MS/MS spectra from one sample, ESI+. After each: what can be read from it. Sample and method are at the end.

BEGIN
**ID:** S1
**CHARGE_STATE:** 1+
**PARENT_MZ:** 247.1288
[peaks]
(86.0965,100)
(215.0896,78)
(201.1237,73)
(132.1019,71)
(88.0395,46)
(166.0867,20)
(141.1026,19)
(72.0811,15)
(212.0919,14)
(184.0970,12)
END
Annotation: Likely formula C10H18N2O5 ([M+H]+, ion C10H19N2O5+). Confidence 0.96. Elutes at 0.7 min.
Ranked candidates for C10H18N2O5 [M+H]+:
- aspartylleucine, CC(C)CC(NC(=O)C(N)CC(=O)O)C(=O)O (0.30)
- Asp-Ile, CCC(C)C(NC(=O)C(N)CC(=O)O)C(=O)O (0.23)
- not listed (0.47)
Peaks:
- 72.0811 C4H10N+
- 86.0965 C5H12N+
- 88.0395 C3H6NO2+
- 132.1019 C6H14NO2+
- 141.1026 C7H13N2O+
- 166.0867 C9H12NO2+ (CH7NO3 lost)
- 184.0970 C9H14NO3+ (CH5NO2 lost)
- 201.1237 C9H17N2O3+ (CH2O2 lost)
- 212.0919 C10H14NO4+ (H2O + NH3 lost)

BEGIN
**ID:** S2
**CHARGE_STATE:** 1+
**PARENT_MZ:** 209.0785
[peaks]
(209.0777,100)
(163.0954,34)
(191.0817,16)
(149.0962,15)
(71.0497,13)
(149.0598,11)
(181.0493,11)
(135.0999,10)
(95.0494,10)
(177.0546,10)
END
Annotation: Low-mass fragments fit 95.0494 C6H7O+, 71.0497 C4H7O+. Elutes at 0.7 min.

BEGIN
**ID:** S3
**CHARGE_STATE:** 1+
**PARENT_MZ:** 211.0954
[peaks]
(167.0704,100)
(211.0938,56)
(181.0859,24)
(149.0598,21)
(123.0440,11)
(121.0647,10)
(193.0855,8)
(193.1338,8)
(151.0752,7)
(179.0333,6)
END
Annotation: Losses from the precursor: CH2O to 181.0859. Low-mass fragments fit 123.0440 C7H7O2+, 121.0647 C8H9O+. Elutes at 0.6 min.

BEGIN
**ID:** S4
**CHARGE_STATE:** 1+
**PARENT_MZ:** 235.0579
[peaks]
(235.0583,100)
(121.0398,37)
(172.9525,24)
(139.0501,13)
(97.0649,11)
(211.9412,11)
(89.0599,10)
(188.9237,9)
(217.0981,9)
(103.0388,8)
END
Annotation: Ion formula C10H12NaO5+; adduct and structure open. This ion alone may not settle the call. Elutes at 0.7 min.

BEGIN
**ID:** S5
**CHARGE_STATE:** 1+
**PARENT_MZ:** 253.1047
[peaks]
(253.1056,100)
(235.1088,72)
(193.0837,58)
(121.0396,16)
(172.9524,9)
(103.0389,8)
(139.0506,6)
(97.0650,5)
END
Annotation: Tentative composition C11H18NaO5+. Elutes at 1.0 min.

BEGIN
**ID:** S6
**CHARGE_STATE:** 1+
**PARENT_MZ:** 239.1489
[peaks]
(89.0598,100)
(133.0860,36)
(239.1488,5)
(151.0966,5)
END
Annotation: [M+H]+ of C10H22O6, probably pentaethylene glycol, OCCOCCOCCOCCOCCO. Class: Organooxygen compounds. Confidence 0.89. Elutes at 0.9 min.
Ranked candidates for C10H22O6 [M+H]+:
- pentaethylene glycol, OCCOCCOCCOCCOCCO (0.89)
- not listed (0.11)
Peaks:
- 89.0598 C4H9O2+
- 133.0860 C6H13O3+
- 151.0966 C6H15O4+ (C4H8O2 lost)
- 239.1488 C10H23O6+ precursor

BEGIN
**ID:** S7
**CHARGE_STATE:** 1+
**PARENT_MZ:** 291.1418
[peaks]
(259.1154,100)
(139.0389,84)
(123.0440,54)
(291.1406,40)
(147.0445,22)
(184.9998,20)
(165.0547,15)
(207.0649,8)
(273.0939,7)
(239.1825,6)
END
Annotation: Candidate ion formulas, none certain: C11H24NaO7+ 0.34. Losses from the precursor: CH4O to 259.1154. Low-mass fragments fit 123.0440 C7H7O2+. Elutes at 0.9 min.

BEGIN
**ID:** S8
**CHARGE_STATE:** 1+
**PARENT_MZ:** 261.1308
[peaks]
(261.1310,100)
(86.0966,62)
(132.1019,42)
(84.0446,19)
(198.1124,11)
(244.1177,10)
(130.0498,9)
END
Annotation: Low-mass fragments fit 132.1019 C6H14NO2+, 86.0966 C5H12N+, 84.0446 C4H6NO+. Often a marker: 86.0966 (leucine or isoleucine immonium), 84.0446 (glutamate or glutamine fragment); isomers are possible. Elutes at 0.9 min.

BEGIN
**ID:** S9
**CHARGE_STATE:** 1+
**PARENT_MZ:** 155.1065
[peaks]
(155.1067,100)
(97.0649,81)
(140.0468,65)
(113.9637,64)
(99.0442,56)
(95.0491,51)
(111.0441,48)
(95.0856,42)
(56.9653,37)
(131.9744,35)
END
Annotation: Likely formula C9H14O2 ([M+H]+, ion C9H15O2+). Confidence 0.83. Elutes at 0.8 min.
Peaks:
- 95.0491 C6H7O+ (C3H8O lost)
- 95.0856 C7H11+ (C2H4O2 lost)
- 97.0649 C6H9O+ (C3H6O lost)
- 99.0442 C5H7O2+ (C4H8 lost)
- 111.0441 C6H7O2+ (C3H8 lost)
- 155.1067 C9H15O2+ precursor

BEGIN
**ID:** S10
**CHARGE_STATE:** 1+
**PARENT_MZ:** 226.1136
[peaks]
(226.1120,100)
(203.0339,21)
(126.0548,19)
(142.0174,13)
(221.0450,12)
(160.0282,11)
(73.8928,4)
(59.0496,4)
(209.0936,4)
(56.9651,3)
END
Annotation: No confident match or formula. Elutes at 1.3 min.

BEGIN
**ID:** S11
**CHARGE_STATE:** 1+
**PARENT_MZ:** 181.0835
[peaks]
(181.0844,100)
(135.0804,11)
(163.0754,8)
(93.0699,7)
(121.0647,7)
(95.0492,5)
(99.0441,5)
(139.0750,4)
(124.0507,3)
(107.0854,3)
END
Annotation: Tentative composition C8H14NaO3+. The call may need more than this one scan. Confidence 0.72. Elutes at 0.9 min.
Peaks:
- 93.0699 C7H9+ (CH5NaO3 lost)
- 95.0492 C6H7O+ (C2H7NaO2 lost)
- 99.0441 C5H7O2+ (C3H7NaO lost)
- 107.0854 C8H11+ (H3NaO3 lost)
- 121.0647 C8H9O+ (H5NaO2 lost)
- 139.0750 C8H11O2+ (H3NaO lost)
- 181.0844 C8H14NaO3+ precursor

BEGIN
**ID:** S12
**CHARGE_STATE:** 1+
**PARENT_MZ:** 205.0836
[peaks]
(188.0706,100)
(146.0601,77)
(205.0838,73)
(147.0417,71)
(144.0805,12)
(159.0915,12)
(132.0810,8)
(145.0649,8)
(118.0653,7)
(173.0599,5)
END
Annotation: Tentative composition C10H14NaO3+. This scan alone may not settle the call. Much of the strong signal is not assigned to this ion. Elutes at 1.1 min.

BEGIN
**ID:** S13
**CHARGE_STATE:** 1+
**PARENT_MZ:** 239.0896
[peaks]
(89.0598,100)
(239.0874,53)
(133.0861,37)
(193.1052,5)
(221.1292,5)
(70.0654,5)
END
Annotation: Candidate ion formulas, none certain: C6H16N4O4P+ 0.30. Low-mass fragments fit 133.0861 C6H13O3+, 89.0598 C4H9O2+. Often a marker: 133.0861 (polyethylene glycol unit), 89.0598 (polyethylene glycol unit); isomers are possible. Elutes at 0.6 min.

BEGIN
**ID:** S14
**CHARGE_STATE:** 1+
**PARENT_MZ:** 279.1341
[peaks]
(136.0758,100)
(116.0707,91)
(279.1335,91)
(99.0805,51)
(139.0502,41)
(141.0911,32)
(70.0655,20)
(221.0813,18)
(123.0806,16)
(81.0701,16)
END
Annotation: Tentatively tyrosyl-proline, NC(Cc1ccc(O)cc1)C(=O)N1CCCC1C(=O)O or a related isomer (C14H18N2O4, [M+H]+). Class: Carboxylic acids and derivatives. Confidence 0.65. Elutes at 0.6 min.
Ranked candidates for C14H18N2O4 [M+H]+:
- tyrosyl-proline, NC(Cc1ccc(O)cc1)C(=O)N1CCCC1C(=O)O (0.32)
- not listed (0.68)
Peaks:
- 70.0655 C4H8N+
- 81.0701 C6H9+
- 99.0805 C6H11O+
- 116.0707 C5H10NO2+
- 123.0806 C8H11O+
- 136.0758 C8H10NO+
- 139.0502 C6H7N2O2+
- 141.0911 C8H13O2+
- 221.0813 C12H13O4+ (C2H6N2 lost)
- 279.1335 C14H19N2O4+ precursor

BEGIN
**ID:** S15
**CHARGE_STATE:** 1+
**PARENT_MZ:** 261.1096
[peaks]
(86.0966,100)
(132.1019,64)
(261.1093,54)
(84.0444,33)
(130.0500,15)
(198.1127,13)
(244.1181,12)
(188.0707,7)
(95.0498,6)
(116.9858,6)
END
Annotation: Low-mass fragments fit 132.1019 C6H14NO2+, 130.0500 C5H8NO3+, 95.0498 C6H7O+, 86.0966 C5H12N+, 84.0444 C4H6NO+. Often a marker: 86.0966 (leucine or isoleucine immonium), 84.0444 (glutamate or glutamine fragment); isomers are possible. Elutes at 1.0 min.

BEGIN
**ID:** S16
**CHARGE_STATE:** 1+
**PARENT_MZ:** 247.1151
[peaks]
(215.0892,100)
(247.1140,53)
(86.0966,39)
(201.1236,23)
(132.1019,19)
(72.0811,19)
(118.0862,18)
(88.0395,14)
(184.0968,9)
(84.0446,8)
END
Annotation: Losses from the precursor: CH4O to 215.0892. Low-mass fragments fit 118.0862 C5H12NO2+, 88.0395 C3H6NO2+, 86.0966 C5H12N+, 84.0446 C4H6NO+, 72.0811 C4H10N+. Often a marker: 86.0966 (leucine or isoleucine immonium); isomers are possible. Elutes at 0.6 min.

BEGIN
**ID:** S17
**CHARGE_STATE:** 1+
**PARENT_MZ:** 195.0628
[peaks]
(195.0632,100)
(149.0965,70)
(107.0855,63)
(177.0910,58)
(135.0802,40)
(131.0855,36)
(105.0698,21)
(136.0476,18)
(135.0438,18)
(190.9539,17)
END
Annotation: Tentative composition C8H12NaO4+. Elutes at 0.9 min.

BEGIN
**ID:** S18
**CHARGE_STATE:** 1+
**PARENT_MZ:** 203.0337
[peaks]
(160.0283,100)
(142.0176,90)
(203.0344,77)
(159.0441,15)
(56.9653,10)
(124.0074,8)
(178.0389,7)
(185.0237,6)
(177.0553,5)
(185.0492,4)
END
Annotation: Likely calcium adduct ion: CaC5H11N2O4+. Confidence 0.81. Elutes at 1.2 min.

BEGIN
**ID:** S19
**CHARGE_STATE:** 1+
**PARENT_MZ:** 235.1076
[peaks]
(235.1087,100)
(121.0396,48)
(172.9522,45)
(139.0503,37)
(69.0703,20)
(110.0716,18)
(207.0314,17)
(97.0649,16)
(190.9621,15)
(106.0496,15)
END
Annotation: Likely formula C12H14N2O3 ([M+H]+, ion C12H15N2O3+). Elutes at 0.6 min.

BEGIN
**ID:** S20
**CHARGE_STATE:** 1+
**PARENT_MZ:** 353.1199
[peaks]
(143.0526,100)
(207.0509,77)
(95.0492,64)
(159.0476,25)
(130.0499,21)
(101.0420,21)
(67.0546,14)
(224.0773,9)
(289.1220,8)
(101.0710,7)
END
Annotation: Likely formula C13H24N2O5S2 ([M+H]+, ion C13H25N2O5S2+). Class: Carboxylic acids and derivatives. Confidence 0.73. Elutes at 0.6 min.
Peaks:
- 67.0546 C5H7+
- 95.0492 C6H7O+
- 101.0420 C5H9S+
- 101.0710 C4H9N2O+
- 130.0499 C5H8NO3+
- 143.0526 C7H11OS+
- 159.0476 C7H11O2S+
- 207.0509 C8H15O2S2+
- 224.0773 C8H18NO2S2+
- 289.1220 C12H21N2O4S+ (CH4OS lost)

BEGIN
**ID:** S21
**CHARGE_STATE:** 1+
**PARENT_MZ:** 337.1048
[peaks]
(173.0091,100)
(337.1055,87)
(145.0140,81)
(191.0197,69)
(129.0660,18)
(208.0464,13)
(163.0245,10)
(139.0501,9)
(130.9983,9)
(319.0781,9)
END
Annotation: Low-mass fragments fit 139.0501 C6H7N2O2+, 129.0660 C5H9N2O2+. Elutes at 0.6 min.

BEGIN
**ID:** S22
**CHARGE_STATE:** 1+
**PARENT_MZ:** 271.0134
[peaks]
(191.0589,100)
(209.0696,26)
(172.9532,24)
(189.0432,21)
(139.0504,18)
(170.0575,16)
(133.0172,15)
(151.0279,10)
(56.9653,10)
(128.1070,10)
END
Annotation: Low-mass fragments fit 139.0504 C6H7N2O2+. Elutes at 0.6 min.

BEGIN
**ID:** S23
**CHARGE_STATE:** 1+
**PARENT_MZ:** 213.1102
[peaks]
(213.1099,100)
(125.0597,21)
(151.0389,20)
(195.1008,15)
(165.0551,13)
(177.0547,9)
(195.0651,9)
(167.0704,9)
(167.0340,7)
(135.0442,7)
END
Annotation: Tentative composition C9H18NaO4+. The call may need more than this one scan. Elutes at 1.0 min.

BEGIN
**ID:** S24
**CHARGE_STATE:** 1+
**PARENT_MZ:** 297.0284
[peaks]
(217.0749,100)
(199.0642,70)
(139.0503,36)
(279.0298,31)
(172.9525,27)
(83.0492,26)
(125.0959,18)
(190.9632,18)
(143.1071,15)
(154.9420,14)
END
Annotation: Low-mass fragments fit 139.0503 C6H7N2O2+, 83.0492 C5H7O+. Elutes at 0.8 min.

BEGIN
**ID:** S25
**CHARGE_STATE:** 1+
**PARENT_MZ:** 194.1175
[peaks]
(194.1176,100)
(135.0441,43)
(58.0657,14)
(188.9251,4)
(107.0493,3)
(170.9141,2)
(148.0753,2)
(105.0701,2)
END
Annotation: Tentatively (4-carboxyphenyl)methyl-trimethylazanium, C[N+](C)(C)Cc1ccc(C(=O)O)cc1 or a related isomer (C11H16NO2, [M]+). Confidence 0.52. Elutes at 0.6 min.
Ranked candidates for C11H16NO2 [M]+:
- (4-carboxyphenyl)methyl-trimethylazanium, C[N+](C)(C)Cc1ccc(C(=O)O)cc1 (0.50)
- (3-carboxyphenyl)methyl-trimethylazanium, C[N+](C)(C)Cc1cccc(C(=O)O)c1 (0.06)
- not listed (0.44)
Peaks:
- 58.0657 C3H8N+
- 105.0701 C8H9+ (C3H7NO2 lost)
- 107.0493 C7H7O+ (C4H9NO lost)
- 135.0441 C8H7O2+ (C3H9N lost)
- 148.0753 C9H10NO+ (C2H6O lost)
- 194.1176 C11H16NO2+ precursor

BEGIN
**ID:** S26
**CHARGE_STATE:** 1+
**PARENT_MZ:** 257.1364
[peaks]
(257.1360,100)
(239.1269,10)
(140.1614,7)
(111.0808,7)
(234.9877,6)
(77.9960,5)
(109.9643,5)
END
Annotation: Tentative composition C11H22NaO5+. This scan alone may not settle the call. Elutes at 0.9 min.

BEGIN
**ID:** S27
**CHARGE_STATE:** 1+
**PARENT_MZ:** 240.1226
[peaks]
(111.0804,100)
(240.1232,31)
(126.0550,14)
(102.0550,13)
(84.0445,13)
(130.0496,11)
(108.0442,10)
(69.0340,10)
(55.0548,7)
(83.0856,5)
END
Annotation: Tentative composition C12H18NO4+. Class: Carboxylic acids and derivatives. Confidence 0.84. Elutes at 1.1 min.
Ranked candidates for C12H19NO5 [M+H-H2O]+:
- 2-[[(E)-hept-2-enoyl]amino]pentanedioic acid, CCCCC=CC(=O)NC(CCC(=O)O)C(=O)O (0.27)
- 2-(3-methylhex-2-enoylamino)pentanedioic acid, CCCC(C)=CC(=O)NC(CCC(=O)O)C(=O)O (in silico) (0.03)
- not listed (0.70)
Peaks:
- 55.0548 C4H7+
- 69.0340 C4H5O+
- 83.0856 C6H11+
- 84.0445 C4H6NO+
- 102.0550 C4H8NO2+
- 108.0442 C6H6NO+
- 111.0804 C7H11O+
- 126.0550 C6H8NO2+
- 130.0496 C5H8NO3+
- 240.1232 C12H18NO4+ precursor

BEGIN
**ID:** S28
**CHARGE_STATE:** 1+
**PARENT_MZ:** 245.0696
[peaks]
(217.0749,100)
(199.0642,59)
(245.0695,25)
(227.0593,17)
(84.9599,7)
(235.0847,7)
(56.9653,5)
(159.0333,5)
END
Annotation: Reads as metal adduct ion. Confidence 0.85. Elutes at 0.7 min.

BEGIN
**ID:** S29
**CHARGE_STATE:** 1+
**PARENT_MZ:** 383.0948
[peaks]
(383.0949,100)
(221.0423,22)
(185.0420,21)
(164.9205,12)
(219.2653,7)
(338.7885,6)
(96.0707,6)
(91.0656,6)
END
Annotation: Tentative composition C15H20NaO10+. Confidence 0.87. Elutes at 0.7 min.
Ranked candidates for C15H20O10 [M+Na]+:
- Glucosyringic acid, COc1cc(C(=O)O)cc(OC)c1OC1OC(CO)C(O)C(O)C1O (0.12)
- Benzoic acid + 1O, 2MeO, O-Hex, COc1cc(C(=O)OC2OC(CO)C(O)C(O)C2O)cc(OC)c1O (0.06)
- COc1cc(C(=O)OC2C(O)C(O)C(O)C(O)C2O)cc(OC)c1O (0.05)
- COc1cc(C(=O)OC2OC(CO)C(O)C(O)C2O)cc(O)c1OC (0.03)
- not listed (0.74)
Peaks:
- 185.0420 C6H10NaO5+
- 221.0423 C9H10NaO5+
- 383.0949 C15H20NaO10+ precursor

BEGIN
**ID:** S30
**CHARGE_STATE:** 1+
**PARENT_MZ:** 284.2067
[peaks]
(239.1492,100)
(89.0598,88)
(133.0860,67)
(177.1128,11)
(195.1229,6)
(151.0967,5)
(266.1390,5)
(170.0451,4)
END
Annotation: Tentatively 3,6,9,12,15-Pentaoxaheptadecan-1-ol, CCOCCOCCOCCOCCOCCO (C12H26O6, [M+NH4]+). Class: Organooxygen compounds. Confidence 0.54. Elutes at 0.6 min.
Ranked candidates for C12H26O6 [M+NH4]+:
- 3,6,9,12,15-Pentaoxaheptadecan-1-ol, CCOCCOCCOCCOCCOCCO (0.54)
- not listed (0.46)
Peaks:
- 89.0598 C4H9O2+
- 133.0860 C6H13O3+
- 151.0967 C6H15O4+
- 195.1229 C8H19O5+ (C4H11NO lost)
- 239.1492 C10H23O6+ (C2H7N lost)

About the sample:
Source: Homo sapiens
Acquired on: Q Exactive
Time: day 19
Treatment: bacteriophage therapy with antibiotics
Clinical group: Staphylococcus aureus device infection
Extract: ethanol-water (1:1)
Method: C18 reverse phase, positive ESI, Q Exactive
Material: skin swab
Data set: Bacteriophage
MassIVE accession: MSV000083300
